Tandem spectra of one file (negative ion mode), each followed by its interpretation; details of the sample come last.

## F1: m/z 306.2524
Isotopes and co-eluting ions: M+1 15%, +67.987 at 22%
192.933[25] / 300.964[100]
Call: Ion formula probably C20H33O2-. What was isolated is the M+1 isotope of that ion. RT 14.8 min. CE 28.

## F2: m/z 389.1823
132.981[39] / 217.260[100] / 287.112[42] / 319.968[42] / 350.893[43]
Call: Ion formula probably C18H29O9-. Some main peaks are unassigned, so the spectrum may be mixed. The spectrum may be mixed. RT 14.9 min. CE 28.

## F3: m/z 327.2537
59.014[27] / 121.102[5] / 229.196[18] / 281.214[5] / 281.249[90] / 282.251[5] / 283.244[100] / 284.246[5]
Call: Composition C19H35O4-; not identified further. The spectrum may be mixed. RT 14.9 min. CE 28.
Assigned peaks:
281.249 C18H33O2- (CH2O2 lost)
229.196 C17H25- (C2H10O4 lost)
121.102 C9H13-
59.014 C2H3O2-

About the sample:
Sample origin: Mus musculus
Acquired on: Thermo Q Exactive HF hybrid Orbitrap
Preparation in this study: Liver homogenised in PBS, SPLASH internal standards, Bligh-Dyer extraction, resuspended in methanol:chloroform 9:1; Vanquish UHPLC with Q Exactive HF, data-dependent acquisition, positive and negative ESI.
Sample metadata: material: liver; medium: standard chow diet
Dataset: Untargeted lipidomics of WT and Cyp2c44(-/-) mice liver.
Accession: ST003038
